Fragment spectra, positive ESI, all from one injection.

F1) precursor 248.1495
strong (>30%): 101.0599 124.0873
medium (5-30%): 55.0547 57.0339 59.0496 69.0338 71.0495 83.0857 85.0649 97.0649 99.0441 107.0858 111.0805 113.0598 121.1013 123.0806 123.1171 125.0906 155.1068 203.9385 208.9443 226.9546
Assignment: Likely formula C11H18O5 ([M+NH4]+, ion C11H22NO5+). This scan alone may not settle the call. Retention 185 s.

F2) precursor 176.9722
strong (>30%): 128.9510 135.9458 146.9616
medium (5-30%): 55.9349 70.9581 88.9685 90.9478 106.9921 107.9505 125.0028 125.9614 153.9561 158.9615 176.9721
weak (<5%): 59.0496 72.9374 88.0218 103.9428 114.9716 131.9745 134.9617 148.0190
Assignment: Likely inorganic or metal-containing ion. Retention 185 s.

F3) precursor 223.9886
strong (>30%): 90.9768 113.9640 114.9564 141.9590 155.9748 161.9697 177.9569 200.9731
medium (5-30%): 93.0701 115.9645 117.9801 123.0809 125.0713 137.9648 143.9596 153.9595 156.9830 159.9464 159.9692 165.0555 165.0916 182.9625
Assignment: Likely inorganic or metal-containing ion. Retention 186 s.

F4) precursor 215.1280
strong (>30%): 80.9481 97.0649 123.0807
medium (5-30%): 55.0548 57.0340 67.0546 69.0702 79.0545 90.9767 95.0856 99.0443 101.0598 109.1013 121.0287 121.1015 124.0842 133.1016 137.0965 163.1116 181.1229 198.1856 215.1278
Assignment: Precursor loses C6H10O4 to 69.0702. Best ion formula, uncertain: C11H19O4+. Retention 186 s.

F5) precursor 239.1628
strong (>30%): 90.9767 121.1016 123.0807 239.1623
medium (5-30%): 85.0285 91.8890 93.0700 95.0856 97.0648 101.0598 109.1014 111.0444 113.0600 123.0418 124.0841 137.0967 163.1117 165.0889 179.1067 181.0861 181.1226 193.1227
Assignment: Small ions: 123.0807 C8H11O+, 121.1016 C9H13+, 113.0600 C6H9O2+. No confident formula. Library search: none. Retention 188 s.

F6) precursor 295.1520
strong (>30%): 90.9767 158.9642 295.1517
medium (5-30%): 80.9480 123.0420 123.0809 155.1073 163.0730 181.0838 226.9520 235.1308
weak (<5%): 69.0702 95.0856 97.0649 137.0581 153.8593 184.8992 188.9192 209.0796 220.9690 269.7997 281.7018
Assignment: Precursor loses C2H4O2 to 235.1308. Best ion formula, uncertain: C14H24NaO5+. Another ion of the same compound would help confirm this. Much of the strong signal is not assigned to this ion. Retention 188 s.

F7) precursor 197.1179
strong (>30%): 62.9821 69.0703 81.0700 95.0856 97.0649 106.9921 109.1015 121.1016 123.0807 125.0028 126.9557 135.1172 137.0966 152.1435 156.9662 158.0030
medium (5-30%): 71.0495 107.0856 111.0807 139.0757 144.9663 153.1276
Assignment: Precursor loses CO2 to 153.1276, C2H4O2 to 137.0966. Likely formula C11H16O3 ([M+H]+, ion C11H17O3+). This scan alone may not settle the call. Retention 189 s.

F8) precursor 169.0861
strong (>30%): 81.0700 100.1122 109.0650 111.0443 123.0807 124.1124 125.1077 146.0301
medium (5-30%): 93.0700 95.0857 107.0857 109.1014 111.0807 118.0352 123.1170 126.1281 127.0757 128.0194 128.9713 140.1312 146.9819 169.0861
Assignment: Precursor loses C2H2O to 127.0757, CH2O2 to 123.0807, C2H4O2 to 109.0650, C2H2O3 to 95.0857. Likely formula C9H12O3 ([M+H]+, ion C9H13O3+). Much of the strong signal is not assigned to this ion. Retention 191 s.

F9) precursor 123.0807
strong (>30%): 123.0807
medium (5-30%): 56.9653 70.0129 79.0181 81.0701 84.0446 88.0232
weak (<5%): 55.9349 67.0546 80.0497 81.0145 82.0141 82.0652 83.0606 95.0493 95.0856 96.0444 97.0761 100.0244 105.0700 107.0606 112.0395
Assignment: Precursor loses CO to 95.0856, C2H4 to 95.0493, C2H2O to 81.0701. Likely formula C8H10O ([M+H]+, ion C8H11O+). Retention 191 s.

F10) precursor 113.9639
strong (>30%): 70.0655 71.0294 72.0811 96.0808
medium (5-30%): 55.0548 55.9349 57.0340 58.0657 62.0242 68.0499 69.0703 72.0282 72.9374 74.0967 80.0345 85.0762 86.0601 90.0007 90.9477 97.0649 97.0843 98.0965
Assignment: Likely iron adduct ion: FeC2H4NO+. This scan alone may not settle the call. Retention 191 s.

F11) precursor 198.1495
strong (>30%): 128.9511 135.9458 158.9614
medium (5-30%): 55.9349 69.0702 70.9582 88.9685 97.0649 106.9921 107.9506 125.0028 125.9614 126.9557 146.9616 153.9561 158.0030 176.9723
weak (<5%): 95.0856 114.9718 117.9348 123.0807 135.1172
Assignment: Best ion formula, uncertain: C11H20NO2+. Another ion of the same compound would help confirm this. Much of the strong signal is not assigned to this ion. Retention 191 s.

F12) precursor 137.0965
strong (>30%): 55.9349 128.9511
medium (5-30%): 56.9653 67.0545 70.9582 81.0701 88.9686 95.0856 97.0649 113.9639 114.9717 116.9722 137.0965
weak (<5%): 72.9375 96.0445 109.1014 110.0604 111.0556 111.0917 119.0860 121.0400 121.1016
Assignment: Precursor loses C2H2O to 95.0856. Likely formula C9H12O ([M+H]+, ion C9H13O+). Much of the strong signal is not assigned to this ion. Retention 191 s.

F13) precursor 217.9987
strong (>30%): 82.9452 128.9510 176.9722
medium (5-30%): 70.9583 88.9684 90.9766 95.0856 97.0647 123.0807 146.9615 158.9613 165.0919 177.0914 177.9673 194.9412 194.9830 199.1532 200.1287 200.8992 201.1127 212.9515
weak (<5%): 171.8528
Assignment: Likely inorganic or metal-containing ion. Retention 192 s.

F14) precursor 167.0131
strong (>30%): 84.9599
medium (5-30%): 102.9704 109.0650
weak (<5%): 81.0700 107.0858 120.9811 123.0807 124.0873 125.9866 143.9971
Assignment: Likely inorganic or metal-containing ion. Retention 194 s.

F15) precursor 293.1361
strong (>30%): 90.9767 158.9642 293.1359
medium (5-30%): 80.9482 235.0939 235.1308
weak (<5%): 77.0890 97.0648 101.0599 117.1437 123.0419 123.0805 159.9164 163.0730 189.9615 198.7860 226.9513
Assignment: Ion formula C14H22NaO5+; adduct and structure open. Another ion of the same compound would help confirm this. Much of the strong signal is not assigned to this ion. Retention 196 s.

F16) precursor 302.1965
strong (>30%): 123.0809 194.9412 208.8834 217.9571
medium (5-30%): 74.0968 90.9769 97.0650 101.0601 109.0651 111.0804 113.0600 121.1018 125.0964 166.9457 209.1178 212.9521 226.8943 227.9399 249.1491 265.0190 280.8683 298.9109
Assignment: Ion formula C15H28NO5+; adduct and structure open. This scan alone may not settle the call. Much of the strong signal is not assigned to this ion. Retention 197 s.

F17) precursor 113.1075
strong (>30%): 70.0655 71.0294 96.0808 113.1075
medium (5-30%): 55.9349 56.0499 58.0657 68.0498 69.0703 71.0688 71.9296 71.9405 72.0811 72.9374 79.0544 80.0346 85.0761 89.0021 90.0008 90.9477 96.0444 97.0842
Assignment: Precursor loses NH3 to 96.0808, C2H7N to 68.0498. Likely formula C6H12N2 ([M+H]+, ion C6H13N2+). Retention 197 s.

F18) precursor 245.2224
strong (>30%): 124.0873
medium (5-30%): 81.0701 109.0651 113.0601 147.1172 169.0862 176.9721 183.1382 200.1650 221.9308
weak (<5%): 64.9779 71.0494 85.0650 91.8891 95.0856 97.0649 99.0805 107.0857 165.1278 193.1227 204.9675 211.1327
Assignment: Precursor loses C2H7N to 200.1650. Best ion formula, uncertain: C13H29N2O2+. Another ion of the same compound would help confirm this. Retention 198 s.

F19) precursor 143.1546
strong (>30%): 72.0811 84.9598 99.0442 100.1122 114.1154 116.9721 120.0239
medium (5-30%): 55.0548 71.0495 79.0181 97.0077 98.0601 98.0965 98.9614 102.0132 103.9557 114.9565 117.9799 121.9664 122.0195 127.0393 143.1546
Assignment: Precursor loses C2H7N to 98.0965. Likely formula C8H18N2 ([M+H]+, ion C8H19N2+). Retention 198 s.

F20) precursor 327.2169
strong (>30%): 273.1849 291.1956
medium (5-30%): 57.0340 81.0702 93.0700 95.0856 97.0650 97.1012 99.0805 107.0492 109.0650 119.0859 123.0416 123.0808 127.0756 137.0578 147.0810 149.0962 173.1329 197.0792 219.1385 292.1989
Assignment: Precursor loses 2 H2O to 291.1956, 3 H2O to 273.1849. Likely formula C18H30O5 ([M+H]+, ion C18H31O5+). Retention 199 s.

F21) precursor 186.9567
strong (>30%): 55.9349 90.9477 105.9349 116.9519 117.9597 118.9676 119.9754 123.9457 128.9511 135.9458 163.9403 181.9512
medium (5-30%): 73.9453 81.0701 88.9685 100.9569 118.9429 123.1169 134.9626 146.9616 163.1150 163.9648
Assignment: Likely inorganic or metal-containing ion. Retention 199 s.

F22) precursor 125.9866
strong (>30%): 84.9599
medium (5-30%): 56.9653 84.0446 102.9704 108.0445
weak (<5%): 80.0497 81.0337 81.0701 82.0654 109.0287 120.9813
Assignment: Likely calcium adduct ion: CaC3H4NO2+. Retention 200 s.

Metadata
Acquired on: Q Exactive
Study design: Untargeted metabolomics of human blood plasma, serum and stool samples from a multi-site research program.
Run details: run type: blank
Dataset: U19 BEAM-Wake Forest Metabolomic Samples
Tags: Serum, Plasma, Fecal
